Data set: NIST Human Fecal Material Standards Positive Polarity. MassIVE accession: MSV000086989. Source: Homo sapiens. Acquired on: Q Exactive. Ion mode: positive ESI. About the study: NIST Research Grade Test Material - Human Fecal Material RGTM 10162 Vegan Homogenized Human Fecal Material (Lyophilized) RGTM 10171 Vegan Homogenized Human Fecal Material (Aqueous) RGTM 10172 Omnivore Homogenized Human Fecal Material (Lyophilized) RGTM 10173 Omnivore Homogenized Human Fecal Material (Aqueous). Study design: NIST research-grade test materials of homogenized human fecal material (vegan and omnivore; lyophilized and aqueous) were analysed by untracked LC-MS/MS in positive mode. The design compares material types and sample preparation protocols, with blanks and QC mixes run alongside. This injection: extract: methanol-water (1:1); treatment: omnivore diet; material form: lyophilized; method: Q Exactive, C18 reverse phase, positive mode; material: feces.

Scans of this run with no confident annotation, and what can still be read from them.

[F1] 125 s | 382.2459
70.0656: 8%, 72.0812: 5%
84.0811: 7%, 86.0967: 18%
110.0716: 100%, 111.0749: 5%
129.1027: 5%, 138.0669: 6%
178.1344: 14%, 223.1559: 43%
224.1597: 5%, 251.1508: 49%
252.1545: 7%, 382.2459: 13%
[M+H]+ of C18H31N5O4; a weak lead is CCC(C)C(NC(=O)C(Cc1cnc[nH]1)NC(=O)C(N)CC(C)C)C(=O)O or something close to it.
Peak formulas, by exact mass: 382.2459 = C18H32N5O4+ precursor; 251.1508 = C12H19N4O2+ (loss of C6H13NO2); 223.1559 = C11H19N4O+ (loss of C7H13NO3); 178.1344 = C10H16N3+; 138.0669 = C6H8N3O+; 129.1027 = C6H13N2O+; 110.0716 = C5H8N3+; 86.0967 = C5H12N+; 84.0811 = C5H10N+; 72.0812 = C4H10N+; 70.0656 = C4H8N+

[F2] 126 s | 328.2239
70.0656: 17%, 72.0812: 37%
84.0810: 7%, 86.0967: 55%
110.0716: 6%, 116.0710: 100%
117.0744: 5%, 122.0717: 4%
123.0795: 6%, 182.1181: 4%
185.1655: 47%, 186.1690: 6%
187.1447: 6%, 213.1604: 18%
[M+H]+ of C16H29N3O4; a weak lead is Leu-Val-Pro, CC(C)CC(N)C(=O)NC(C(=O)N1CCCC1C(=O)O)C(C)C or something close to it. Class: Carboxylic acids and derivatives.
Candidates for C16H29N3O4 [M+H]+, with the chance of each: Ile-Val-Pro, CCC(C)C(N)C(=O)NC(C(=O)N1CCCC1C(=O)O)C(C)C: 0.10; Val-Ile-Pro, CCC(C)C(NC(=O)C(N)C(C)C)C(=O)N1CCCC1C(=O)O: 0.08; Leu-Val-Pro, CC(C)CC(N)C(=O)NC(C(=O)N1CCCC1C(=O)O)C(C)C: 0.06; Val-Leu-Pro, CC(C)CC(NC(=O)C(N)C(C)C)C(=O)N1CCCC1C(=O)O: 0.04; other: 0.72
Peak formulas, by exact mass: 213.1604 = C11H21N2O2+ (loss of C5H9NO2); 187.1447 = C9H19N2O2+ (loss of C7H11NO2); 185.1655 = C10H21N2O+ (loss of C6H9NO3); 116.0710 = C5H10NO2+; 110.0716 = C5H8N3+; 86.0967 = C5H12N+; 84.0810 = C5H10N+; 72.0812 = C4H10N+; 70.0656 = C4H8N+

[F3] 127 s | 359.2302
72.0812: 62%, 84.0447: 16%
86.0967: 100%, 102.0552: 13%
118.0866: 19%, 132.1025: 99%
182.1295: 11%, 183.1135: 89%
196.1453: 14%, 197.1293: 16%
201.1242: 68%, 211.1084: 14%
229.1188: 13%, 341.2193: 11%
[M+H]+ of C16H30N4O5; a weak lead is Gln-Val-Leu, CC(C)CC(NC(=O)C(NC(=O)C(N)CCC(N)=O)C(C)C)C(=O)O or something close to it.
Candidates for C16H30N4O5 [M+H]+, with the chance of each: Gln-Val-Leu, CC(C)CC(NC(=O)C(NC(=O)C(N)CCC(N)=O)C(C)C)C(=O)O: 0.33; Gln-Val-Ile, CCC(C)C(NC(=O)C(NC(=O)C(N)CCC(N)=O)C(C)C)C(=O)O: 0.12; other: 0.55
Peak formulas, by exact mass: 341.2193 = C16H29N4O4+ (loss of H2O); 229.1188 = C10H17N2O4+ (loss of C6H14N2O); 211.1084 = C10H15N2O3+ (loss of C6H16N2O2); 201.1242 = C9H17N2O3+ (loss of C7H14N2O2); 197.1293 = C10H17N2O2+ (loss of C6H14N2O3); 196.1453 = C10H18N3O+ (loss of C6H13NO4); 183.1135 = C9H15N2O2+ (loss of C7H16N2O3); 182.1295 = C9H16N3O+ (loss of C7H15NO4); 132.1025 = C6H14NO2+; 118.0866 = C5H12NO2+; 102.0552 = C4H8NO2+; 86.0967 = C5H12N+; 84.0447 = C4H6NO+; 72.0812 = C4H10N+

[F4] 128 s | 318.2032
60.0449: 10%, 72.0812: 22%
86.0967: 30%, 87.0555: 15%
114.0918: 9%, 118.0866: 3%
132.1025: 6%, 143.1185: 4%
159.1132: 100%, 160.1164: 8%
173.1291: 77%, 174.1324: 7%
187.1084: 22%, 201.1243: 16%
[M+H]+ of C14H27N3O5; a weak lead is Ser-Val-Leu, CC(C)CC(NC(=O)C(NC(=O)C(N)CO)C(C)C)C(=O)O or something close to it. Class: Carboxylic acids and derivatives.
Candidates for C14H27N3O5 [M+H]+, with the chance of each: Ser-Val-Ile, CCC(C)C(NC(=O)C(NC(=O)C(N)CO)C(C)C)C(=O)O: 0.20; Ser-Val-Leu, CC(C)CC(NC(=O)C(NC(=O)C(N)CO)C(C)C)C(=O)O: 0.15; Ser-Leu-Val, CC(C)CC(NC(=O)C(N)CO)C(=O)NC(C(=O)O)C(C)C: 0.07; other: 0.58
Peak formulas, by exact mass: 201.1243 = C9H17N2O3+ (loss of C5H11NO2); 187.1084 = C8H15N2O3+ (loss of C6H13NO2); 173.1291 = C8H17N2O2+ (loss of C6H11NO3); 159.1132 = C7H15N2O2+ (loss of C7H13NO3); 143.1185 = C7H15N2O+ (loss of C7H13NO4); 132.1025 = C6H14NO2+ (loss of C8H14N2O3); 114.0918 = C6H12NO+; 87.0555 = C3H7N2O+; 86.0967 = C5H12N+; 72.0812 = C4H10N+; 60.0449 = C2H6NO+

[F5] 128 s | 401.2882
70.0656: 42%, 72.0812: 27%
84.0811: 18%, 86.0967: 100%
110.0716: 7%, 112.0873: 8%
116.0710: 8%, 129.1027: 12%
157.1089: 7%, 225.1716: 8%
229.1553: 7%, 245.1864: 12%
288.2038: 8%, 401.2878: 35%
[M+H]+ of C18H36N6O4; probably leucylisoleucylarginine, CCC(C)C(NC(=O)C(N)CC(C)C)C(=O)NC(CCCN=C(N)N)C(=O)O or a near isomer.
Candidates for C18H36N6O4 [M+H]+, with the chance of each: leucylleucylarginine, CC(C)CC(N)C(=O)NC(CC(C)C)C(=O)NC(CCCN=C(N)N)C(=O)O: 0.13; leucylisoleucylarginine, CCC(C)C(NC(=O)C(N)CC(C)C)C(=O)NC(CCCN=C(N)N)C(=O)O: 0.05; other: 0.82
Peak formulas, by exact mass: 401.2878 = C18H37N6O4+ precursor; 288.2038 = C12H26N5O3+ (loss of C6H11NO); 245.1864 = C12H25N2O3+ (loss of C6H12N4O); 229.1553 = C11H21N2O3+ (loss of C7H16N4O); 225.1716 = C11H21N4O+ (loss of C7H16N2O3); 157.1089 = C6H13N4O+; 129.1027 = C6H13N2O+; 116.0710 = C5H10NO2+; 112.0873 = C5H10N3+; 110.0716 = C5H8N3+; 86.0967 = C5H12N+; 84.0811 = C5H10N+; 72.0812 = C4H10N+; 70.0656 = C4H8N+

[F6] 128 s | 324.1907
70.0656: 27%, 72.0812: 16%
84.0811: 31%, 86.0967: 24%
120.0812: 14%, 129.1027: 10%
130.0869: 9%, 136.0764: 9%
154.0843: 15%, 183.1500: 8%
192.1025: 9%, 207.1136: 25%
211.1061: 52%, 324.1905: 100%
Ion C14H27N3NaO4+, likely [M+Na]+ of C14H27N3O4; structure open. A better scan would help confirm this.
Peak formulas, by exact mass: 324.1905 = C14H27N3NaO4+ precursor; 211.1061 = C8H16N2NaO3+ (loss of C6H11NO); 207.1136 = C11H15N2O2+ (loss of C3H12NNaO2); 192.1025 = C11H14NO2+ (loss of C3H13N2NaO2); 183.1500 = C10H19N2O+ (loss of C4H8NNaO3); 154.0843 = C6H13NNaO2+ (loss of C8H14N2O2); 136.0764 = C8H10NO+ (loss of C6H17N2NaO3); 130.0869 = C6H12NO2+ (loss of C8H15N2NaO2); 129.1027 = C6H13N2O+ (loss of C8H14NNaO3); 120.0812 = C8H10N+; 86.0967 = C5H12N+; 84.0811 = C5H10N+; 72.0812 = C4H10N+; 70.0656 = C4H8N+

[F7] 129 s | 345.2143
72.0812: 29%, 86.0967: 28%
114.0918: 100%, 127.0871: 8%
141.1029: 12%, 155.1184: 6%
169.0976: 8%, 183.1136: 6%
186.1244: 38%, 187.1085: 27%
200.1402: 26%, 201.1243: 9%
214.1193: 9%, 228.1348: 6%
Ion C15H29N4O5+, likely [M+H]+ of C15H28N4O5; structure open.
Peak formulas, by exact mass: 228.1348 = C10H18N3O3+ (loss of C5H11NO2); 214.1193 = C9H16N3O3+ (loss of C6H13NO2); 201.1243 = C9H17N2O3+ (loss of C6H12N2O2); 200.1402 = C9H18N3O2+ (loss of C6H11NO3); 187.1085 = C8H15N2O3+ (loss of C7H14N2O2); 186.1244 = C8H16N3O2+ (loss of C7H13NO3); 183.1136 = C9H15N2O2+ (loss of C6H14N2O3); 169.0976 = C8H13N2O2+ (loss of C7H16N2O3); 155.1184 = C8H15N2O+ (loss of C7H14N2O4); 141.1029 = C7H13N2O+; 127.0871 = C6H11N2O+; 114.0918 = C6H12NO+; 86.0967 = C5H12N+; 72.0812 = C4H10N+

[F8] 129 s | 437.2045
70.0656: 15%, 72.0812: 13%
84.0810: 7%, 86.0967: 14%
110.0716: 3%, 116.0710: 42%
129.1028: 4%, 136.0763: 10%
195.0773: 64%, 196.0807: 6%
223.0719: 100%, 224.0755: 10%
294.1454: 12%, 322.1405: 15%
Best ion formula, uncertain: C20H29N4O7+.
Peak formulas, by exact mass: 322.1405 = C15H20N3O5+ (loss of C5H9NO2); 294.1454 = C14H20N3O4+ (loss of C6H9NO3); 223.0719 = C10H11N2O4+; 195.0773 = C9H11N2O3+; 136.0763 = C8H10NO+; 129.1028 = C6H13N2O+; 116.0710 = C5H10NO2+; 86.0967 = C5H12N+; 84.0810 = C5H10N+; 72.0812 = C4H10N+; 70.0656 = C4H8N+

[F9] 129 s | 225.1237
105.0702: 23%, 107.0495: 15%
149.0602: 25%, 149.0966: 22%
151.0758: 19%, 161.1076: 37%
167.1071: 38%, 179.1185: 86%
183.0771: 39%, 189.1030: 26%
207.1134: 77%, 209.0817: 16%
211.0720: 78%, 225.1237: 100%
Ion C11H17N2O3+, likely [M+H]+ of C11H16N2O3; structure open.
Peak formulas, by exact mass: 225.1237 = C11H17N2O3+ precursor; 207.1134 = C11H15N2O2+ (loss of H2O); 189.1030 = C11H13N2O+ (loss of 2 H2O); 183.0771 = C8H11N2O3+ (loss of C3H6); 179.1185 = C10H15N2O+ (loss of CH2O2); 167.1071 = C10H15O2+ (loss of CH2N2O); 161.1076 = C10H13N2+ (loss of CH2O2 + H2O); 151.0758 = C9H11O2+ (loss of C2H6N2O); 149.0966 = C10H13O+ (loss of CH4N2O2); 149.0602 = C9H9O2+ (loss of C2H8N2O); 107.0495 = C7H7O+ (loss of C4H10N2O2); 105.0702 = C8H9+ (loss of C3H8N2O3)

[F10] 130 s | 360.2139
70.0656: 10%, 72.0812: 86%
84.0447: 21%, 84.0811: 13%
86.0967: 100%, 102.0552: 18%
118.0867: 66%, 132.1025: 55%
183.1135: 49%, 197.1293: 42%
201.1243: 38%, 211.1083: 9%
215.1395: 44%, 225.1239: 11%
[M+H]+ of C16H29N3O6; a weak lead is Glu-Ile-Val, CCC(C)C(NC(=O)C(N)CCC(=O)O)C(=O)NC(C(=O)O)C(C)C or something close to it. Class: Polypeptides.
Candidates for C16H29N3O6 [M+H]+, with the chance of each: Glu-Ile-Val, CCC(C)C(NC(=O)C(N)CCC(=O)O)C(=O)NC(C(=O)O)C(C)C: 0.34; Glu-Leu-Val, CC(C)CC(NC(=O)C(N)CCC(=O)O)C(=O)NC(C(=O)O)C(C)C: 0.09; other: 0.57
Peak formulas, by exact mass: 225.1239 = C11H17N2O3+ (loss of C5H13NO3); 215.1395 = C10H19N2O3+ (loss of C6H11NO3); 211.1083 = C10H15N2O3+ (loss of C6H15NO3); 201.1243 = C9H17N2O3+ (loss of C7H13NO3); 197.1293 = C10H17N2O2+ (loss of C6H13NO4); 183.1135 = C9H15N2O2+ (loss of C7H15NO4); 132.1025 = C6H14NO2+; 118.0867 = C5H12NO2+; 102.0552 = C4H8NO2+; 86.0967 = C5H12N+; 84.0811 = C5H10N+; 84.0447 = C4H6NO+; 72.0812 = C4H10N+; 70.0656 = C4H8N+

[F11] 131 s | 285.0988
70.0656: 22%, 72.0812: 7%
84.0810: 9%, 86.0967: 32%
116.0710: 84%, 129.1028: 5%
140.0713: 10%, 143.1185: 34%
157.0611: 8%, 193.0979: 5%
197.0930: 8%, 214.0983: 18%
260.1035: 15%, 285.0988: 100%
By mass alone: 157.0611 C6H9N2O3+, 143.1185 C7H15N2O+, 140.0713 C7H10NO2+, 129.1028 C6H13N2O+, 116.0710 C5H10NO2+, 86.0967 C5H12N+, 84.0810 C5H10N+, 72.0812 C4H10N+, 70.0656 C4H8N+. Often a marker: 86.0967 (leucine or isoleucine immonium), 70.0656 (proline immonium); isomers are possible.

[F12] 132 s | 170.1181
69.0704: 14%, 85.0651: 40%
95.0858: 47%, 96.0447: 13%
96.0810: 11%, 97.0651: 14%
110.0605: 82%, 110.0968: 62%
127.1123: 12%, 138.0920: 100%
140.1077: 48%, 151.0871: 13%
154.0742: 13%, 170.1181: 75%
Ion C9H16NO2+, likely [M+H]+ of C9H15NO2; structure open.
Peak formulas, by exact mass: 170.1181 = C9H16NO2+ precursor; 140.1077 = C8H14NO+ (loss of CH2O); 138.0920 = C8H12NO+ (loss of CH4O); 127.1123 = C8H15O+ (loss of HNCO); 110.0968 = C7H12N+ (loss of C2H4O2); 110.0605 = C6H8NO+ (loss of C3H8O); 97.0651 = C6H9O+ (loss of C3H7NO); 96.0810 = C6H10N+ (loss of C3H6O2); 96.0447 = C5H6NO+ (loss of C4H10O); 95.0858 = C7H11+ (loss of C2H5NO2); 85.0651 = C5H9O+ (loss of C4H7NO); 69.0704 = C5H9+ (loss of C4H7NO2)

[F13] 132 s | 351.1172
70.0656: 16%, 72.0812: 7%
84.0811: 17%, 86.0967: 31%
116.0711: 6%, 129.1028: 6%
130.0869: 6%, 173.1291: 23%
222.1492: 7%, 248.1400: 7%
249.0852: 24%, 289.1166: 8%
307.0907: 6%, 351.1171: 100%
Ion C14H20N2NaO7+, likely [M+Na]+ of C14H20N2O7; structure open.
Candidates for C14H20N2O7 [M+Na]+, with the chance of each: COC1=C(NC(C(=O)O)C(C)O)CC(CO)=CC1=NCC(=O)O: 0.46; CC=C(NC1=C(OC)C(=NCC(=O)O)CC(O)(CO)C1)C(=O)O: 0.15; other: 0.39
Peak formulas, by exact mass: 351.1171 = C14H20N2NaO7+ precursor; 307.0907 = C12H16N2NaO6+ (loss of C2H4O); 289.1166 = C13H18N2NaO4+ (loss of CH2O3); 249.0852 = C10H14N2NaO4+ (loss of C4H6O3); 173.1291 = C8H17N2O2+ (loss of C6H3NaO5); 130.0869 = C6H12NO2+; 129.1028 = C6H13N2O+; 116.0711 = C5H10NO2+; 86.0967 = C5H12N+; 84.0811 = C5H10N+; 72.0812 = C4H10N+; 70.0656 = C4H8N+

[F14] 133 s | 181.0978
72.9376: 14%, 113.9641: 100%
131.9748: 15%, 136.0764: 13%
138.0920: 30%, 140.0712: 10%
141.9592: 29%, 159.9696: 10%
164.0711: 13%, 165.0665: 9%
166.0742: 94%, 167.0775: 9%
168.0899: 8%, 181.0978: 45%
The ion is C9H13N2O2+. A better scan would help confirm this.

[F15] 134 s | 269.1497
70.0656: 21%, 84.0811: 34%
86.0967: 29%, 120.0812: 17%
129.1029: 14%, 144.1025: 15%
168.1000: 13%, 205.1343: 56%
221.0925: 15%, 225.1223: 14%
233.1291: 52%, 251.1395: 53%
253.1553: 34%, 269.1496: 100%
The ion is C13H21N2O4+. A better scan would help confirm this.
Candidates for C13H20N2O4 [M+H]+, with the chance of each: Cc1ncc(CO)c(CNC(C(=O)O)C(C)C)c1O: 0.19; other: 0.81
Peak formulas, by exact mass: 269.1496 = C13H21N2O4+ precursor; 251.1395 = C13H19N2O3+ (loss of H2O); 233.1291 = C13H17N2O2+ (loss of 2 H2O); 221.0925 = C11H13N2O3+ (loss of C2H8O); 205.1343 = C12H17N2O+ (loss of CH2O2 + H2O); 144.1025 = C7H14NO2+ (loss of C6H7NO2); 129.1029 = C6H13N2O+ (loss of C7H8O3); 120.0812 = C8H10N+ (loss of C5H11NO4); 86.0967 = C5H12N+ (loss of C8H9NO4); 84.0811 = C5H10N+ (loss of C8H11NO4); 70.0656 = C4H8N+ (loss of C9H13NO4)

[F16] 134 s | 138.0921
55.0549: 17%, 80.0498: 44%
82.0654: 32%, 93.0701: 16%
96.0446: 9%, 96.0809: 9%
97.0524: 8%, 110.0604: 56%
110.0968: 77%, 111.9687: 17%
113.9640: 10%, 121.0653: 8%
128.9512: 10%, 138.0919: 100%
Best ion formula, uncertain: C8H12NO+.
Peak formulas, by exact mass: 138.0919 = C8H12NO+ precursor; 121.0653 = C8H9O+ (loss of NH3); 110.0968 = C7H12N+ (loss of CO); 110.0604 = C6H8NO+ (loss of C2H4); 96.0809 = C6H10N+ (loss of C2H2O); 96.0446 = C5H6NO+ (loss of C3H6); 93.0701 = C7H9+ (loss of CH3NO); 82.0654 = C5H8N+ (loss of C3H4O); 80.0498 = C5H6N+ (loss of C3H6O); 55.0549 = C4H7+ (loss of C4H5NO)

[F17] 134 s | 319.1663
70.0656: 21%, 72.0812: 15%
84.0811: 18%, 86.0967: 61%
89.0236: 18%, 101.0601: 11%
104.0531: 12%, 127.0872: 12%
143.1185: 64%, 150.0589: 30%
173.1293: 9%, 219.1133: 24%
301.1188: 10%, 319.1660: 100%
Best ion formula, uncertain: C17H23N2O4+. This spectrum alone may not be enough to confirm it.
Peak formulas, by exact mass: 319.1660 = C17H23N2O4+ precursor; 219.1133 = C12H15N2O2+ (loss of C5H8O2); 173.1293 = C8H17N2O2+ (loss of C9H6O2); 143.1185 = C7H15N2O+ (loss of C10H8O3); 127.0872 = C6H11N2O+ (loss of C11H12O3); 101.0601 = C5H9O2+; 89.0236 = C3H5O3+; 86.0967 = C5H12N+; 84.0811 = C5H10N+; 72.0812 = C4H10N+; 70.0656 = C4H8N+

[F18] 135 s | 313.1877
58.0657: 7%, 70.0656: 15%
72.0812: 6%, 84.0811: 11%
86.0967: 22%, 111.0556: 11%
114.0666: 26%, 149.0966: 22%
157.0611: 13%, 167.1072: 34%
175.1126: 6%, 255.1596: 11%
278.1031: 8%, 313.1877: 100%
Best ion formula, uncertain: C14H25N4O4+. This spectrum alone may not be enough to confirm it.
Candidates for C14H24N4O4 [M+H]+, with the chance of each: CC(N)C(=O)NCC(=O)N1CCCC1C(=O)N1CCOCC1 (in silico): 0.10; other: 0.90
Peak formulas, by exact mass: 313.1877 = C14H25N4O4+ precursor; 175.1126 = C12H15O+ (loss of C2H10N4O3); 167.1072 = C10H15O2+ (loss of C4H10N4O2); 157.0611 = C6H9N2O3+ (loss of C8H16N2O); 149.0966 = C10H13O+ (loss of C4H12N4O3); 114.0666 = C4H8N3O+ (loss of C10H17NO3); 111.0556 = C5H7N2O+; 86.0967 = C5H12N+; 84.0811 = C5H10N+; 72.0812 = C4H10N+; 70.0656 = C4H8N+; 58.0657 = C3H8N+

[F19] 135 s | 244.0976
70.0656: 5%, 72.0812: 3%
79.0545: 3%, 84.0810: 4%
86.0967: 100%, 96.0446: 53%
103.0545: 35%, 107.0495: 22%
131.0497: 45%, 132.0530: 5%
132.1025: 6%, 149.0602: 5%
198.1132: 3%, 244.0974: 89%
Best ion formula, uncertain: C14H14NO3+.
Candidates for C14H14NO3 [M]+, with the chance of each: 2-(3-hydroxypyridin-1-ium-1-yl)-3-phenylpropanoate, O=C(O)C(Cc1ccccc1)[n+]1cccc(O)c1: 0.46; other: 0.54
Peak formulas, by exact mass: 244.0974 = C14H14NO3+ precursor; 149.0602 = C9H9O2+ (loss of C5H5NO); 131.0497 = C9H7O+ (loss of C5H7NO2); 107.0495 = C7H7O+ (loss of C7H7NO2); 103.0545 = C8H7+ (loss of C6H7NO3); 96.0446 = C5H6NO+ (loss of C9H8O2); 70.0656 = C4H8N+ (loss of C10H6O3)

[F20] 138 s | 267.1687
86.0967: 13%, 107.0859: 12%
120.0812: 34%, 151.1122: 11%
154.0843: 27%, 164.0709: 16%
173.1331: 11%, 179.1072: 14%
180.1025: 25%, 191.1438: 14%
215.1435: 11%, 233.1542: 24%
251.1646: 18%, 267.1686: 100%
Ion C12H24N2NaO3+, likely [M+Na]+ of C12H24N2O3; structure open. A better scan would help confirm this.
Candidates for C12H24N2O3 [M+Na]+, with the chance of each: Leucylleucine, CC(C)CC(N)C(=O)NC(CC(C)C)C(=O)O: 0.11; H-Ile-Leu-OH, CCC(C)C(N)C(=O)NC(CC(C)C)C(=O)O: 0.08; Isoleucylisoleucine, CCC(C)C(N)C(=O)NC(C(=O)O)C(C)CC: 0.05; H-Leu-Ile-OH, CCC(C)C(NC(=O)C(N)CC(C)C)C(=O)O: 0.03; other: 0.73
Peak formulas, by exact mass: 267.1686 = C12H24N2NaO3+ precursor; 180.1025 = C10H14NO2+ (loss of C2H10NNaO); 179.1072 = C11H15O2+ (loss of CH9N2NaO); 154.0843 = C6H13NNaO2+ (loss of C6H11NO); 151.1122 = C10H15O+ (loss of C2H9N2NaO2); 120.0812 = C8H10N+ (loss of C4H14NNaO3); 107.0859 = C8H11+ (loss of C4H13N2NaO3); 86.0967 = C5H12N+ (loss of C7H12NNaO3)

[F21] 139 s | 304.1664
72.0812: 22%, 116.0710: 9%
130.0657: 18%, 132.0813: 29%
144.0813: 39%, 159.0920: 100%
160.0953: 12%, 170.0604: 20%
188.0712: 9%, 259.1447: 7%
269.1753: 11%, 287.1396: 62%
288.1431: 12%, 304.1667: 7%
[M+H]+ of C16H21N3O3; probably tryptophylvaline, CC(C)C(NC(=O)C(N)Cc1c[nH]c2ccccc12)C(=O)O or a near isomer. Class: Carboxylic acids and derivatives.
Candidates for C16H21N3O3 [M+H]+, with the chance of each: tryptophylvaline, CC(C)C(NC(=O)C(N)Cc1c[nH]c2ccccc12)C(=O)O: 0.74; other: 0.26
Peak formulas, by exact mass: 304.1667 = C16H22N3O3+ precursor; 287.1396 = C16H19N2O3+ (loss of NH3); 259.1447 = C15H19N2O2+ (loss of CH3NO); 188.0712 = C11H10NO2+ (loss of C5H12N2O); 170.0604 = C11H8NO+ (loss of C5H14N2O2); 159.0920 = C10H11N2+ (loss of C6H11NO3); 144.0813 = C10H10N+ (loss of C6H12N2O3); 132.0813 = C9H10N+ (loss of C7H12N2O3); 130.0657 = C9H8N+ (loss of C7H14N2O3); 116.0710 = C5H10NO2+ (loss of C11H12N2O); 72.0812 = C4H10N+

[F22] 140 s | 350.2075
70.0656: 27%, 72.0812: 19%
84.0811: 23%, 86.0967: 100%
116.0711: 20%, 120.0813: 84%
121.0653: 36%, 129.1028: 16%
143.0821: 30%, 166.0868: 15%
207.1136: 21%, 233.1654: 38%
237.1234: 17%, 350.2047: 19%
[M+H]+ of C18H27N3O4; a weak lead is Leu-Ala-Phe, CC(C)CC(N)C(=O)NC(C)C(=O)NC(Cc1ccccc1)C(=O)O or something close to it.
Peak formulas, by exact mass: 350.2047 = C18H28N3O4+ precursor; 237.1234 = C12H17N2O3+ (loss of C6H11NO); 233.1654 = C14H21N2O+ (loss of C4H7NO3); 207.1136 = C11H15N2O2+ (loss of C7H13NO2); 166.0868 = C9H12NO2+ (loss of C9H16N2O2); 143.0821 = C6H11N2O2+; 129.1028 = C6H13N2O+; 121.0653 = C8H9O+; 120.0813 = C8H10N+; 116.0711 = C5H10NO2+; 86.0967 = C5H12N+; 84.0811 = C5H10N+; 72.0812 = C4H10N+; 70.0656 = C4H8N+

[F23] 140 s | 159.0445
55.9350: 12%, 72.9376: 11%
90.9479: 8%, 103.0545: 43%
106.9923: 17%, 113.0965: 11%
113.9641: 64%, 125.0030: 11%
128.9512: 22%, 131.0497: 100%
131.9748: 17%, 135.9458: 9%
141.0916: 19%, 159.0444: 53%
Best ion formula, uncertain: C10H7O2+. Possibly formed in the source.

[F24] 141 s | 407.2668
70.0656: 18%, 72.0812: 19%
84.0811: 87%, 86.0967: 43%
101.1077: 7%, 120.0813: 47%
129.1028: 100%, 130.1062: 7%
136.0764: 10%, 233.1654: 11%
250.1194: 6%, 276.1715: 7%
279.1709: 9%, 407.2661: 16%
Ion C21H35N4O4+, likely [M+H]+ of C21H34N4O4; structure open.
Candidates for C21H34N4O4 [M+H]+, with the chance of each: Lys-Leu-Phe, CC(C)CC(NC(=O)C(N)CCCCN)C(=O)NC(Cc1ccccc1)C(=O)O: 0.17; Lys-Ile-Phe, CCC(C)C(NC(=O)C(N)CCCCN)C(=O)NC(Cc1ccccc1)C(=O)O: 0.12; Leu-Lys-Phe, CC(C)CC(N)C(=O)NC(CCCCN)C(=O)NC(Cc1ccccc1)C(=O)O: 0.05; other: 0.66
Peak formulas, by exact mass: 407.2661 = C21H35N4O4+ precursor; 279.1709 = C15H23N2O3+ (loss of C6H12N2O); 276.1715 = C15H22N3O2+ (loss of C6H13NO2); 250.1194 = C12H16N3O3+ (loss of C9H19NO); 233.1654 = C14H21N2O+ (loss of C7H14N2O3); 136.0764 = C8H10NO+; 129.1028 = C6H13N2O+; 120.0813 = C8H10N+; 101.1077 = C5H13N2+; 86.0967 = C5H12N+; 84.0811 = C5H10N+; 72.0812 = C4H10N+; 70.0656 = C4H8N+

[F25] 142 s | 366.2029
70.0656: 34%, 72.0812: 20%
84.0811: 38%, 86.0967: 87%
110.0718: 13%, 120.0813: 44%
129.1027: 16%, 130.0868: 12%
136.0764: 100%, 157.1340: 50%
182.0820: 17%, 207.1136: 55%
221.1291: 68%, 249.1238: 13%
[M+H]+ of C18H27N3O5; a weak lead is Ala-Tyr-Ile, CCC(C)C(NC(=O)C(Cc1ccc(O)cc1)NC(=O)C(C)N)C(=O)O or something close to it.
Peak formulas, by exact mass: 249.1238 = C13H17N2O3+ (loss of C5H11NO2); 221.1291 = C12H17N2O2+ (loss of C6H11NO3); 207.1136 = C11H15N2O2+ (loss of C7H13NO3); 182.0820 = C9H12NO3+ (loss of C9H16N2O2); 157.1340 = C8H17N2O+; 136.0764 = C8H10NO+; 130.0868 = C6H12NO2+; 129.1027 = C6H13N2O+; 120.0813 = C8H10N+; 110.0718 = C5H8N3+; 86.0967 = C5H12N+; 84.0811 = C5H10N+; 72.0812 = C4H10N+; 70.0656 = C4H8N+

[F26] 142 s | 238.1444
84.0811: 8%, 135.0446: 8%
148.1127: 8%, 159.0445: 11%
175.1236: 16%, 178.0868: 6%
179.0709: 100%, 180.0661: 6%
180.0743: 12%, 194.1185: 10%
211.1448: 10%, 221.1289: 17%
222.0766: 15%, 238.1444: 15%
Ion C13H20NO3+, likely [M]+ of C13H20NO3; structure open.
Peak formulas, by exact mass: 238.1444 = C13H20NO3+ precursor; 194.1185 = C11H16NO2+ (loss of C2H4O); 180.0661 = C9H10NO3+ (loss of C4H10); 179.0709 = C10H11O3+ (loss of C3H9N); 178.0868 = C10H12NO2+ (loss of C3H8O); 148.1127 = C10H14N+ (loss of C3H6O3); 135.0446 = C8H7O2+ (loss of C5H13NO); 84.0811 = C5H10N+ (loss of C8H10O3)

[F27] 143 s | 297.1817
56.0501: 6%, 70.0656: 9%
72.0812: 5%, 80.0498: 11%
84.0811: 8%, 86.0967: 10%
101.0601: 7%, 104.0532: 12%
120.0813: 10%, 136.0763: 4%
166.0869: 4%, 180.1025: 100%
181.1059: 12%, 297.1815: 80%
Best ion formula, uncertain: C15H25N2O4+.
Peak formulas, by exact mass: 297.1815 = C15H25N2O4+ precursor; 180.1025 = C10H14NO2+ (loss of C5H11NO2); 136.0763 = C8H10NO+ (loss of C7H15NO3); 120.0813 = C8H10N+ (loss of C7H15NO4); 101.0601 = C5H9O2+ (loss of C10H16N2O2); 86.0967 = C5H12N+; 84.0811 = C5H10N+; 80.0498 = C5H6N+; 72.0812 = C4H10N+; 70.0656 = C4H8N+; 56.0501 = C3H6N+

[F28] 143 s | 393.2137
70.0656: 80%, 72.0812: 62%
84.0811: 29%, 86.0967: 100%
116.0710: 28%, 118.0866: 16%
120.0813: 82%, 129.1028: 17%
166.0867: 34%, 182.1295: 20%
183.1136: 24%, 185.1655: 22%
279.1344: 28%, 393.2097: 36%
Best ion formula, uncertain: C19H29N4O5+. This ion alone may not settle the call.
Peak formulas, by exact mass: 279.1344 = C14H19N2O4+ (loss of C5H10N2O); 185.1655 = C10H21N2O+; 183.1136 = C9H15N2O2+; 182.1295 = C9H16N3O+; 166.0867 = C9H12NO2+; 129.1028 = C6H13N2O+; 120.0813 = C8H10N+; 118.0866 = C5H12NO2+; 116.0710 = C5H10NO2+; 86.0967 = C5H12N+; 84.0811 = C5H10N+; 72.0812 = C4H10N+; 70.0656 = C4H8N+

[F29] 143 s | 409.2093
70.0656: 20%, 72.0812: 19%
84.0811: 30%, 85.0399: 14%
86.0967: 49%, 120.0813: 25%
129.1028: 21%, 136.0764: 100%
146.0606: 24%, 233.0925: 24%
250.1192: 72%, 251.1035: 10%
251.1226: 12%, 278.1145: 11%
Ion C19H29N4O6+, likely [M+H]+ of C19H28N4O6; structure open.
Candidates for C19H28N4O6 [M+H]+, with the chance of each: Asn-Tyr-Ile, CCC(C)C(NC(=O)C(Cc1ccc(O)cc1)NC(=O)C(N)CC(N)=O)C(=O)O: 0.10; Asn-Tyr-Leu, CC(C)CC(NC(=O)C(Cc1ccc(O)cc1)NC(=O)C(N)CC(N)=O)C(=O)O: 0.07; other: 0.83
Peak formulas, by exact mass: 278.1145 = C13H16N3O4+ (loss of C6H13NO2); 251.1035 = C12H15N2O4+ (loss of C7H14N2O2); 250.1192 = C12H16N3O3+ (loss of C7H13NO3); 233.0925 = C12H13N2O3+ (loss of C7H16N2O3); 146.0606 = C9H8NO+; 136.0764 = C8H10NO+; 129.1028 = C6H13N2O+; 120.0813 = C8H10N+; 86.0967 = C5H12N+; 85.0399 = C3H5N2O+; 84.0811 = C5H10N+; 72.0812 = C4H10N+; 70.0656 = C4H8N+
